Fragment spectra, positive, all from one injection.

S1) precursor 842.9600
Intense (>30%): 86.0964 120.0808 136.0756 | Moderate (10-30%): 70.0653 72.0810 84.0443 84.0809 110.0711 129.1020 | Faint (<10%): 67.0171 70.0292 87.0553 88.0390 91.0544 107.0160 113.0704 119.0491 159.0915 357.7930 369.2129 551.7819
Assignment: By mass alone: 159.0915 C10H11N2+, 136.0756 C8H10NO+, 129.1020 C6H13N2O+, 120.0808 C8H10N+, 110.0711 C5H8N3+, 91.0544 C7H7+, 88.0390 C3H6NO2+, 87.0553 C3H7N2O+, 86.0964 C5H12N+, 84.0809 C5H10N+, 84.0443 C4H6NO+, 72.0810 C4H10N+, 70.0653 C4H8N+. Possible markers: 136.0756 (tyrosine immonium), 120.0808 (phenylalanine immonium), 110.0711 (histidine immonium). Eluted at 5.1 min.

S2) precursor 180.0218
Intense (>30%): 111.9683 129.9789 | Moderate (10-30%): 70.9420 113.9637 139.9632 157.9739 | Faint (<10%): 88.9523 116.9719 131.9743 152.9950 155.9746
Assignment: Reads as inorganic or metal-containing ion. Eluted at 12.2 min.

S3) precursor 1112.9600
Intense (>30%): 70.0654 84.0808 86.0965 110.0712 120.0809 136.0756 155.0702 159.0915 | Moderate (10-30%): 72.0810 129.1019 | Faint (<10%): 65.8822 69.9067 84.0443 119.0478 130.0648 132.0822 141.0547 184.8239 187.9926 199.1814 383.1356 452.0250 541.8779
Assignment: By mass alone: 159.0915 C10H11N2+, 155.0702 C8H11O3+, 141.0547 C7H9O3+, 136.0756 C8H10NO+, 130.0648 C9H8N+, 120.0809 C8H10N+, 110.0712 C5H8N3+, 86.0965 C5H12N+, 84.0808 C5H10N+, 84.0443 C4H6NO+, 72.0810 C4H10N+, 70.0654 C4H8N+. Possible markers: 159.0915 (tryptophan immonium), 136.0756 (tyrosine immonium), 120.0809 (phenylalanine immonium). Eluted at 4.8 min.

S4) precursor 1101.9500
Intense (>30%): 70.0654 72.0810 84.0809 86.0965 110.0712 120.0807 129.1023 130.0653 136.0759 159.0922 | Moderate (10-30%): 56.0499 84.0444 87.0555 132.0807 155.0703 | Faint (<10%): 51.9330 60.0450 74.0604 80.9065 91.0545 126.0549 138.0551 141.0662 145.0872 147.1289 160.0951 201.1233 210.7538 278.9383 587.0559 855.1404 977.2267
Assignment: By mass alone: 159.0922 C10H11N2+, 155.0703 C8H11O3+, 141.0662 C6H9N2O2+, 138.0551 C7H8NO2+, 136.0759 C8H10NO+, 132.0807 C9H10N+, 130.0653 C9H8N+, 129.1023 C6H13N2O+, 120.0807 C8H10N+, 110.0712 C5H8N3+, 91.0545 C7H7+, 87.0555 C3H7N2O+, 86.0965 C5H12N+, 84.0809 C5H10N+, 84.0444 C4H6NO+, 74.0604 C3H8NO+, 72.0810 C4H10N+, 70.0654 C4H8N+, 60.0450 C2H6NO+, 56.0499 C3H6N+. Possible markers: 159.0922 (tryptophan immonium), 136.0759 (tyrosine immonium), 130.0653 (indole methylene). Eluted at 4.9 min.

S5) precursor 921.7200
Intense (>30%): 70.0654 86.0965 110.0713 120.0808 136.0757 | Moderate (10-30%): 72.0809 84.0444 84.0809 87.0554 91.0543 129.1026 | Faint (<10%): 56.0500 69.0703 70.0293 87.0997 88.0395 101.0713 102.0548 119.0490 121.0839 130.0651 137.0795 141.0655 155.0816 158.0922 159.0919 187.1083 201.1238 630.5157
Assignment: By mass alone: 159.0919 C10H11N2+, 136.0757 C8H10NO+, 129.1026 C6H13N2O+, 120.0808 C8H10N+, 110.0713 C5H8N3+, 91.0543 C7H7+, 87.0554 C3H7N2O+, 86.0965 C5H12N+, 84.0809 C5H10N+, 84.0444 C4H6NO+, 72.0809 C4H10N+, 70.0654 C4H8N+, 69.0703 C5H9+. Possible markers: 136.0757 (tyrosine immonium), 120.0808 (phenylalanine immonium), 110.0713 (histidine immonium). Eluted at 4.7 min.

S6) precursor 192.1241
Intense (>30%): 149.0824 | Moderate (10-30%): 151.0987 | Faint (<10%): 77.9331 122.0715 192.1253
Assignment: Likely formula C9H13N5 ([M+H]+, ion C9H14N5+). Eluted at 9.9 min.
Peak assignments: 192.1253: precursor; 151.0987: C7H11N4+ (C2H3N lost); 149.0824: C7H9N4+ (C2H5N lost); 122.0715: C6H8N3+ (C3H6N2 lost)

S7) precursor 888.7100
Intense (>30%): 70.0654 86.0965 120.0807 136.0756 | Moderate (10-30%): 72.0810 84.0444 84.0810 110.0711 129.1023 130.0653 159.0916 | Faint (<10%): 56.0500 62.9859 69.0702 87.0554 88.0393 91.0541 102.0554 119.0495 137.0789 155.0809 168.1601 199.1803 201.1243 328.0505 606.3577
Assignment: By mass alone: 159.0916 C10H11N2+, 136.0756 C8H10NO+, 130.0653 C9H8N+, 129.1023 C6H13N2O+, 120.0807 C8H10N+, 110.0711 C5H8N3+, 91.0541 C7H7+, 87.0554 C3H7N2O+, 86.0965 C5H12N+, 84.0810 C5H10N+, 84.0444 C4H6NO+, 72.0810 C4H10N+, 70.0654 C4H8N+, 69.0702 C5H9+, 56.0500 C3H6N+. Possible markers: 159.0916 (tryptophan immonium), 136.0756 (tyrosine immonium), 120.0807 (phenylalanine immonium). Eluted at 4.8 min.

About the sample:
Organism: Homo sapiens
Acquired on: Q Exactive
Preparation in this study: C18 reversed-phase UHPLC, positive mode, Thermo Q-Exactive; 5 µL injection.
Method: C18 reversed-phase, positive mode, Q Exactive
Time: 19:00
Title: SEED - - part 1 Jan 2018
